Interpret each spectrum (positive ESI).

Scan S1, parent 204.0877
204.087;123 "C8H14NO5+ (precursor)"
188.071;167
168.066;156 "C8H10NO3+ loss of 2 H2O"
163.058;186
162.055;562
146.060;127
144.066;328 "C6H10NO3+ loss of C2H4O2"
138.056;1000 "C7H8NO2+ loss of CH6O3"
126.055;899 "C6H8NO2+ loss of C2H6O3"
98.060;110 "C5H8NO+ loss of C3H6O4"
96.045;139 "C5H6NO+ loss of C3H8O4"
86.097;194 "C5H12N+ loss of C3H2O5"
84.045;543 "C4H6NO+ loss of C4H8O4"
60.045;208 "C2H6NO+ loss of C6H8O4"
Tentatively N-acetylglucosamine, CC(=O)NC1C(O)OC(CO)C(O)C1O or a related isomer (C8H15NO6, [M+H-H2O]+). RT 2.0 min.
Structure candidates for C8H15NO6 [M+H-H2O]+, most likely first: N-acetylglucosamine, CC(=O)NC1C(O)OC(CO)C(O)C1O, p=0.10; N-Acetyl-D-Mannosamine, CC(=O)NC(C=O)C(O)C(O)C(O)CO, p=0.03; none of these, p=0.87

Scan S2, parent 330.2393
231.171;101 "C11H23N2O3+ loss of C5H9NO"
214.164;38
213.160;310 "C11H21N2O2+ loss of C5H11NO2"
186.169;94
185.165;745 "C10H21N2O+ loss of C6H11NO3"
137.080;43
136.076;61 "C8H10NO+ loss of C8H22N2O3"
118.087;33
87.100;50
86.097;1000 "C5H12N+"
84.081;31
73.084;31
72.081;712 "C4H10N+"
70.065;38
Ion C16H32N3O4+, likely [M+H]+ of C16H31N3O4; structure open. Class: Polypeptides. RT 2.0 min.
Structure candidates for C16H31N3O4 [M+H]+, most likely first: Leu-Val-Val, CC(C)CC(N)C(=O)NC(C(=O)NC(C(=O)O)C(C)C)C(C)C, p=0.11; Ile-Val-Val, CCC(C)C(N)C(=O)NC(C(=O)NC(C(=O)O)C(C)C)C(C)C, p=0.05; Val-Ile-Val, CCC(C)C(NC(=O)C(N)C(C)C)C(=O)NC(C(=O)O)C(C)C, p=0.05; Val-Leu-Val, CC(C)CC(NC(=O)C(N)C(C)C)C(=O)NC(C(=O)O)C(C)C, p=0.03; none of these, p=0.76

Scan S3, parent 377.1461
377.146;898 "C17H21N4O6+ (precursor)"
263.139;94 "C14H19N2O3+ loss of C3H2N2O3"
244.092;142
243.088;1000 "C12H11N4O2+ (piece *n1c2nc(=O)[nH]c(=O)c-2nc2cc(C)c(C)cc21)"
185.093;346 "C8H13N2O3+ loss of C9H8N2O3"
172.087;88 "C10H10N3+"
120.081;141 "C8H10N+"
99.044;105 "C5H7O2+"
86.097;347 "C5H12N+"
84.081;104 "C5H10N+"
72.081;315 "C4H10N+"
70.066;629 "C4H8N+"
69.034;139 "C4H5O+"
57.034;91 "C3H5O+"
[M+H]+ of C17H20N4O6, probably Riboflavin, Cc1cc2nc3c(=O)[nH]c(=O)nc-3n(CC(O)C(O)C(O)CO)c2cc1C. Class: Pteridines and derivatives. RT 2.0 min.
Structure candidates for C17H20N4O6 [M+H]+, most likely first: Riboflavin, Cc1cc2nc3c(=O)[nH]c(=O)nc-3n(CC(O)C(O)C(O)CO)c2cc1C, p=0.86; none of these, p=0.14

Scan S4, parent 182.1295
182.130;1000 "C9H16N3O+ (precursor)"
159.969;40
141.959;32
140.082;59 "C6H10N3O+ loss of C3H6"
139.075;194 "C6H9N3O+•"
136.076;52 "C8H10NO+ loss of CH6N2"
131.975;43
126.067;116 "C5H8N3O+ loss of C4H8"
124.076;46 "C7H10NO+ loss of C2H6N2"
114.128;124 "C7H16N+ loss of C2N2O"
113.964;125
112.112;30 "C7H14N+ loss of C2H2N2O"
100.112;35 "C6H14N+ loss of C3H2N2O"
72.937;65
Best ion formula, uncertain: C9H16N3O+. This scan alone may not settle the call. RT 2.1 min.

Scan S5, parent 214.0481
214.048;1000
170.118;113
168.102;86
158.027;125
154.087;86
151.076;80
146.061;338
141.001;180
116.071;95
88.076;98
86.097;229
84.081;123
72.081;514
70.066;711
Best ion formula, uncertain: C10H9NNaO3+. RT 2.1 min.

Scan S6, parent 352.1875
253.119;277 "C12H17N2O4+ loss of C5H9NO"
239.137;349
187.108;405 "C8H15N2O3+ loss of C9H11NO2"
166.087;437 "C9H12NO2+ loss of C8H14N2O3"
159.113;1000 "C7H15N2O2+ loss of C10H11NO3"
154.084;101
136.076;413 "C8H10NO+"
120.081;367 "C8H10N+"
114.092;85 "C6H12NO+"
87.055;82 "C3H7N2O+"
86.097;320 "C5H12N+"
72.081;879 "C4H10N+"
70.066;102 "C4H8N+"
60.045;115 "C2H6NO+"
Tentatively Val-Ser-Phe, CC(C)C(N)C(=O)NC(CO)C(=O)NC(Cc1ccccc1)C(=O)O or a related isomer (C17H25N3O5, [M+H]+). Class: Polypeptides. RT 2.1 min.
Structure candidates for C17H25N3O5 [M+H]+, most likely first: Val-Ser-Phe, CC(C)C(N)C(=O)NC(CO)C(=O)NC(Cc1ccccc1)C(=O)O, p=0.70; Ser-Val-Phe, CC(C)C(NC(=O)C(N)CO)C(=O)NC(Cc1ccccc1)C(=O)O, p=0.04; none of these, p=0.26

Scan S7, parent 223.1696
223.170;285 "C14H23O2+ (precursor)"
205.159;107 "C14H21O+ loss of H2O"
163.148;303 "C12H19+ loss of C2H4O2"
159.969;112
141.959;114
123.117;329 "C9H15+ loss of C5H8O2"
121.102;133 "C9H13+ loss of C5H10O2"
113.964;89
109.102;392 "C8H13+ loss of C6H10O2"
107.086;389 "C8H11+ loss of C6H12O2"
95.086;1000 "C7H11+ loss of C7H12O2"
93.070;86 "C7H9+ loss of C7H14O2"
81.070;613 "C6H9+ loss of C8H14O2"
67.055;123 "C5H7+ loss of C9H16O2"
Ion C14H23O2+, likely [M+H]+ of C14H22O2; structure open. RT 2.2 min.

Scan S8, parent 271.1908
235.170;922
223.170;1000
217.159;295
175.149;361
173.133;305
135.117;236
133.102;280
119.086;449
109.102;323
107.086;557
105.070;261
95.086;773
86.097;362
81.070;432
Neutral losses: 2 H2O to 235.170, 3 H2O to 217.159. Fragments with one fitting formula: 135.117 C10H15+, 109.102 C8H13+, 107.086 C8H11+, 95.086 C7H11+, 86.097 C5H12N+, 81.070 C6H9+. RT 2.2 min.

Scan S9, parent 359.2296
228.135;171 "C10H18N3O3+ loss of C6H13NO2"
201.144;87
200.140;823 "C9H18N3O2+ loss of C7H13NO3"
183.114;198 "C9H15N2O2+ loss of C7H16N2O3"
155.118;220 "C8H15N2O+"
141.103;134 "C7H13N2O+"
132.102;67 "C6H14NO2+"
130.087;77 "C6H12NO2+"
120.081;56 "C8H10N+"
87.100;52
87.055;50 "C3H7N2O+"
86.097;1000 "C5H12N+"
72.081;54 "C4H10N+"
70.066;137 "C4H8N+"
Tentatively Asn-Leu-Ile, CCC(C)C(NC(=O)C(CC(C)C)NC(=O)C(N)CC(N)=O)C(=O)O or a related isomer (C16H30N4O5, [M+H]+). Class: Polypeptides. RT 2.2 min.

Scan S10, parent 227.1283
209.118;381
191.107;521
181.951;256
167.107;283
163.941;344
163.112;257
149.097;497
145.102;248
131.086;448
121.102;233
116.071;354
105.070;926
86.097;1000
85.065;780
Neutral losses: H2O to 209.118, 2 H2O to 191.107, C2H4O2 to 167.107, CH2O2 + H2O to 163.112. Fragments with one fitting formula: 163.112 C11H15O+, 149.097 C10H13O+, 121.102 C9H13+, 105.070 C8H9+, 86.097 C5H12N+, 85.065 C5H9O+. RT 2.2 min.

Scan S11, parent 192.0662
174.056;66 "C10H8NO2+ loss of H2O"
147.117;52
147.064;105
146.061;1000 "C9H8NO+ loss of CH2O2"
146.030;31
133.102;121
129.020;23
128.020;172
110.009;21
100.025;23
Tentatively 5-hydroxyindole-3-acetic acid, O=C(O)Cc1c[nH]c2ccc(O)cc12 (C10H9NO3, [M+H]+). Class: Indoles and derivatives. RT 2.2 min.
Structure candidates for C10H9NO3 [M+H]+, most likely first: 5-hydroxyindole-3-acetic acid, O=C(O)Cc1c[nH]c2ccc(O)cc12, p=0.55; (2-oxo-2,3-dihydro-1H-indol-3-yl)acetic acid, O=C(O)CC1C(O)=Nc2ccccc21, p=0.07; none of these, p=0.38

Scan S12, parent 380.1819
268.127;153
263.103;114 "C13H15N2O4+ loss of C5H11NO2"
215.103;192 "C9H15N2O4+ loss of C9H11NO2"
187.108;1000 "C8H15N2O3+ loss of C10H11NO3"
166.087;163 "C9H12NO2+"
136.076;212 "C8H10NO+"
129.103;119 "C6H13N2O+"
127.087;131 "C6H11N2O+"
120.081;939 "C8H10N+"
110.072;181 "C5H8N3+"
86.097;717 "C5H12N+"
84.081;253 "C5H10N+"
72.081;696 "C4H10N+"
70.066;343 "C4H8N+"
Tentatively Asp-Val-Phe, CC(C)C(NC(=O)C(N)CC(=O)O)C(=O)NC(Cc1ccccc1)C(=O)O or a related isomer (C18H25N3O6, [M+H]+). Class: Polypeptides. RT 2.2 min.
Structure candidates for C18H25N3O6 [M+H]+, most likely first: Asp-Val-Phe, CC(C)C(NC(=O)C(N)CC(=O)O)C(=O)NC(Cc1ccccc1)C(=O)O, p=0.63; none of these, p=0.37

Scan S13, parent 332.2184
297.113;551
279.102;359
205.087;154
201.124;201 "C9H17N2O3+ loss of C6H13NO2"
191.119;107
187.076;266
182.093;130 "C8H12N3O2+ loss of C7H18O3"
173.129;1000 "C8H17N2O2+ loss of C7H13NO3"
149.060;766 "C9H9O2+ loss of C6H21N3O3"
145.065;161 "C10H9O+ loss of C5H21N3O4"
123.044;366 "C7H7O2+"
120.081;214 "C8H10N+"
116.071;315 "C5H10NO2+"
86.097;628 "C5H12N+"
Tentatively Ser-Ile-Ile, CCC(C)C(NC(=O)C(NC(=O)C(N)CO)C(C)CC)C(=O)O or a related isomer (C15H29N3O5, [M+H]+). Class: Carboxylic acids and derivatives. RT 2.2 min.
Structure candidates for C15H29N3O5 [M+H]+, most likely first: Ser-Ile-Ile, CCC(C)C(NC(=O)C(NC(=O)C(N)CO)C(C)CC)C(=O)O, p=0.08; Ser-Leu-Leu, CC(C)CC(NC(=O)C(CC(C)C)NC(=O)C(N)CO)C(=O)O, p=0.04; Ser-Ile-Leu, CCC(C)C(NC(=O)C(N)CO)C(=O)NC(CC(C)C)C(=O)O, p=0.03; none of these, p=0.85

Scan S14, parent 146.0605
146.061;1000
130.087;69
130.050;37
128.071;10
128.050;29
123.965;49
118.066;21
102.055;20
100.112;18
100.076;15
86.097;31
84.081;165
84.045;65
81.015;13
Ion formula C9H8NO+; adduct and structure open. This scan alone may not settle the call. RT 2.3 min.

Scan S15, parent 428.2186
329.150;64 "C18H21N2O4+ loss of C5H9NO"
247.145;136 "C14H19N2O2+ loss of C9H11NO3"
220.153;68
219.150;495 "C13H19N2O+"
215.139;45 "C10H19N2O3+"
182.082;62 "C9H12NO3+"
165.055;35
136.076;79 "C8H10NO+"
121.085;87
120.081;1000 "C8H10N+"
116.071;46 "C5H10NO2+"
86.097;198 "C5H12N+"
72.081;553 "C4H10N+"
70.066;129 "C4H8N+"
Tentatively Val-Phe-Tyr, CC(C)C(N)C(=O)NC(Cc1ccccc1)C(=O)NC(Cc1ccc(O)cc1)C(=O)O or a related isomer (C23H29N3O5, [M+H]+). Class: Polypeptides. RT 2.3 min.
Structure candidates for C23H29N3O5 [M+H]+, most likely first: Val-Phe-Tyr, CC(C)C(N)C(=O)NC(Cc1ccccc1)C(=O)NC(Cc1ccc(O)cc1)C(=O)O, p=0.64; Phe-Val-Tyr, CC(C)C(NC(=O)C(N)Cc1ccccc1)C(=O)NC(Cc1ccc(O)cc1)C(=O)O, p=0.09; none of these, p=0.27

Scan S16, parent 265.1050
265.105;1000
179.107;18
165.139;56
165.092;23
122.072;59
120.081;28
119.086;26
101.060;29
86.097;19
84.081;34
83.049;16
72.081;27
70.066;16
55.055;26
Fragments with one fitting formula: 122.072 C6H8N3+, 120.081 C8H10N+, 119.086 C9H11+, 101.060 C5H9O2+, 86.097 C5H12N+, 84.081 C5H10N+, 83.049 C5H7O+, 72.081 C4H10N+, 70.066 C4H8N+, 55.055 C4H7+. RT 2.3 min.

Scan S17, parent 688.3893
371.193;74
298.140;79 "C13H20N3O5+"
258.109;63 "C10H16N3O5+"
242.150;318 "C11H20N3O3+"
225.124;128 "C11H17N2O3+"
213.124;58 "C10H17N2O3+"
208.097;58 "C11H14NO3+"
199.072;74 "C8H11N2O4+"
185.165;57 "C10H21N2O+"
131.118;310 "C6H15N2O+"
101.071;59 "C4H9N2O+"
86.097;1000 "C5H12N+"
84.045;62 "C4H6NO+"
72.081;270 "C4H10N+"
Ion C30H54N7O11+, likely [M+H]+ of C30H53N7O11; structure open. Class: Carboxylic acids and derivatives. RT 2.3 min.

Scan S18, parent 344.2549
245.186;41 "C12H25N2O3+ loss of C5H9NO"
233.150;45 "C10H21N2O4+ loss of C7H13N"
215.139;58 "C10H19N2O3+ loss of C7H15NO"
213.160;185 "C11H21N2O2+ loss of C6H13NO2"
199.181;74 "C11H23N2O+ loss of C6H11NO3"
187.145;66 "C9H19N2O2+ loss of C8H15NO2"
186.169;63
185.165;569 "C10H21N2O+ loss of C7H13NO3"
142.123;33
132.102;36
87.100;48
86.097;1000 "C5H12N+"
74.060;33
72.081;341 "C4H10N+"
Tentatively Val-Leu-Ile, CCC(C)C(NC(=O)C(CC(C)C)NC(=O)C(N)C(C)C)C(=O)O or a related isomer (C17H33N3O4, [M+H]+). Class: Polypeptides. RT 2.3 min.
Structure candidates for C17H33N3O4 [M+H]+, most likely first: Val-Ile-Ile, CCC(C)C(NC(=O)C(NC(=O)C(N)C(C)C)C(C)CC)C(=O)O, p=0.06; Val-Ile-Leu, CCC(C)C(NC(=O)C(N)C(C)C)C(=O)NC(CC(C)C)C(=O)O, p=0.04; Val-Leu-Ile, CCC(C)C(NC(=O)C(CC(C)C)NC(=O)C(N)C(C)C)C(=O)O, p=0.03; none of these, p=0.87

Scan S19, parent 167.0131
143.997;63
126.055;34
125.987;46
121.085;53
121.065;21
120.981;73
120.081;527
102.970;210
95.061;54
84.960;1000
Reads as calcium adduct ion (CaC5H7N2O2+). RT 2.3 min.

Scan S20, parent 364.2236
265.155;38
253.152;24
200.148;27
199.145;237 "C10H19N2O2+ loss of C9H11NO2"
172.153;67
171.150;698 "C9H19N2O+ loss of C10H11NO3"
166.087;75 "C9H12NO2+ loss of C10H18N2O2"
120.081;80 "C8H10N+"
86.097;102 "C5H12N+"
84.081;24
73.084;39
72.081;1000 "C4H10N+"
70.065;35
55.055;22
[M+H]+ of C19H29N3O4; probably Val-Val-Phe, CC(C)C(N)C(=O)NC(C(=O)NC(Cc1ccccc1)C(=O)O)C(C)C or a near isomer. Class: Polypeptides. RT 2.3 min.
Structure candidates for C19H29N3O4 [M+H]+, most likely first: Val-Val-Phe, CC(C)C(N)C(=O)NC(C(=O)NC(Cc1ccccc1)C(=O)O)C(C)C, p=0.76; none of these, p=0.24

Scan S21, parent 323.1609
183.085;76
182.082;781 "C9H12NO3+ loss of C7H11NO2"
165.074;93
164.071;1000 "C9H10NO2+ loss of C7H13NO3"
136.076;104 "C8H10NO+ loss of C8H13NO4"
124.076;212 "C7H10NO+ loss of C9H13NO4"
86.097;43 "C5H12N+"
84.081;24
Best ion formula, uncertain: C16H23N2O5+. RT 2.4 min.

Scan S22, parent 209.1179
209.118;246 "C12H17O3+ (precursor)"
193.087;345 "C11H13O3+ loss of CH4"
191.107;237 "C12H15O2+ loss of H2O"
163.112;251 "C11H15O+ loss of CH2O2"
149.097;390 "C10H13O+ loss of C2H4O2"
149.060;300 "C9H9O2+ loss of C3H8O"
146.030;364
145.102;231 "C11H13+ loss of CH2O2 + H2O"
143.997;244
133.102;272 "C10H13+ loss of C2H4O3"
131.086;550 "C10H11+ loss of C2H6O3"
124.076;307
107.086;238 "C8H11+ loss of C4H6O3"
84.960;1000
Ion formula C12H17O3+; adduct and structure open. RT 2.4 min.

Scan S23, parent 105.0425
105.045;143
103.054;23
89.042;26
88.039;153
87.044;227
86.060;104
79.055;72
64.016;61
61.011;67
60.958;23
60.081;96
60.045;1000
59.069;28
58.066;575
Ion formula C4H6N2Na+; adduct and structure open. Another ion of the same compound would help confirm this. Much of the strong signal is not assigned to this ion. RT 2.4 min.

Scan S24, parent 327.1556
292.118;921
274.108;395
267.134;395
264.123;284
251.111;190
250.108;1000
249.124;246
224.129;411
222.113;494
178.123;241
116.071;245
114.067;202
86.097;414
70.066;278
Ranked ion formulas (unconfirmed): C15H23N2O6+ (score 0.90, explains 85%). The first would be C15H22N2O6 as [M+H]+. If C15H23N2O6+: assigned ions: 292.118 C15H18NO5+, 274.108 C15H16NO4+, 267.134 C13H19N2O4+, 264.123 C14H18NO4+, 250.108 C13H16NO4+, 249.124 C13H17N2O3+, 224.129 C12H18NO3+, 222.113 C12H16NO3+, 178.123 C11H16NO+, 116.071 C5H10NO2+, 86.097 C5H12N+, 70.066 C4H8N+. Neutral losses: H2O + NH3 to 292.118, C2H4O2 to 267.134. RT 2.4 min.

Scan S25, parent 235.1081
235.108;1000 "C12H15N2O3+ (precursor)"
218.101;96
217.097;724 "C12H13N2O2+ loss of H2O"
192.086;60
191.082;516 "C10H11N2O2+ loss of C2H4O"
190.106;16
189.103;123 "C11H13N2O+ loss of CH2O2"
177.055;74 "C10H9O3+ loss of C2H6N2"
173.071;31 "C10H9N2O+ loss of C2H6O2"
161.108;35 "C10H13N2+ loss of C2H2O3"
159.065;35
147.092;118 "C9H11N2+ loss of C3H4O3"
145.029;22
Tentatively 4-(2-hydroxyethyl)-6,7-dimethyl-1H-quinoxaline-2,3-dione, Cc1cc2[nH]c(=O)c(=O)n(CCO)c2cc1C (C12H14N2O3, [M+H]+). RT 2.4 min.
Structure candidates for C12H14N2O3 [M+H]+, most likely first: 4-(2-hydroxyethyl)-6,7-dimethyl-1H-quinoxaline-2,3-dione, Cc1cc2[nH]c(=O)c(=O)n(CCO)c2cc1C, p=0.56; none of these, p=0.44

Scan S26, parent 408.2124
277.118;82 "C14H17N2O4+ loss of C6H13NO2"
243.134;154 "C11H19N2O4+ loss of C9H11NO2"
215.139;234 "C10H19N2O3+ loss of C10H11NO3"
166.087;149 "C9H12NO2+"
157.134;65 "C8H17N2O+"
120.081;226 "C8H10N+"
110.072;74 "C5H8N3+"
102.055;74 "C4H8NO2+"
87.100;66
86.097;1000 "C5H12N+"
84.081;82 "C5H10N+"
84.045;80 "C4H6NO+"
72.081;158 "C4H10N+"
70.066;139 "C4H8N+"
Tentatively Ile-Glu-Phe, CCC(C)C(N)C(=O)NC(CCC(=O)O)C(=O)NC(Cc1ccccc1)C(=O)O or a related isomer (C20H29N3O6, [M+H]+). RT 2.4 min.
Structure candidates for C20H29N3O6 [M+H]+, most likely first: Ile-Glu-Phe, CCC(C)C(N)C(=O)NC(CCC(=O)O)C(=O)NC(Cc1ccccc1)C(=O)O, p=0.34; Leu-Glu-Phe, CC(C)CC(N)C(=O)NC(CCC(=O)O)C(=O)NC(Cc1ccccc1)C(=O)O, p=0.09; Glu-Ile-Phe, CCC(C)C(NC(=O)C(N)CCC(=O)O)C(=O)NC(Cc1ccccc1)C(=O)O, p=0.04; none of these, p=0.53

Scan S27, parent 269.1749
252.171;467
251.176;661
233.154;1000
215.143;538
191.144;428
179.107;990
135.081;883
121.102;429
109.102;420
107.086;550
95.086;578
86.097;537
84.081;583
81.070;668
Neutral losses: 2 H2O to 233.154, 3 H2O to 215.143. Fragments with one fitting formula: 135.081 C9H11O+, 121.102 C9H13+, 109.102 C8H13+, 107.086 C8H11+, 95.086 C7H11+, 86.097 C5H12N+, 84.081 C5H10N+, 81.070 C6H9+. RT 2.5 min.

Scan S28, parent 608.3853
177.113;124 "C8H17O4+"
136.076;48
134.090;49
133.086;588 "C6H13O3+"
131.071;33
120.081;71
110.072;65
90.063;48
89.060;1000 "C4H9O2+"
87.044;119 "C4H7O2+"
86.097;187
84.081;35
72.081;81
70.066;151
Tentatively HO-PEG13-OH, OCCOCCOCCOCCOCCOCCOCCOCCOCCOCCOCCOCCOCCO (C26H54O14, [M+NH4]+). RT 2.5 min.
Structure candidates for C26H54O14 [M+NH4]+, most likely first: HO-PEG13-OH, OCCOCCOCCOCCOCCOCCOCCOCCOCCOCCOCCOCCOCCO, p=0.69; none of these, p=0.31

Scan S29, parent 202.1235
202.124;1000 "C13H16NO+ (precursor)"
175.095;29
174.092;280 "C11H12NO+ loss of C2H4"
173.084;11
162.055;26
159.117;20 "C12H15+ loss of HNCO"
144.066;15
139.983;17
138.056;39
126.055;46
119.086;14 "C9H11+ loss of C4H5NO"
86.097;35 "C5H12N+ loss of C8H4O"
84.045;25 "C4H6NO+ loss of C9H10"
60.045;14 "C2H6NO+ loss of C11H10"
Ion C13H16NO+, likely [M+H]+ of C13H15NO; structure open. RT 2.5 min.

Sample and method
Species: Mus musculus
Acquired on: Q-Exactive
Study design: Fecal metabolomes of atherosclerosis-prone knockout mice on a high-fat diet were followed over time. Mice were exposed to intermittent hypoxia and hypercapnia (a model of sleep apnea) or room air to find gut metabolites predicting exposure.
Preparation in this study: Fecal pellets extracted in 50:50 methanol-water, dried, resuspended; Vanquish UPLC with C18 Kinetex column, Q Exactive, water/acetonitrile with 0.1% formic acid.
Run details: material: feces
Study: assorted dataset
Keywords: hypoxia atherosclerosis sleep apnea
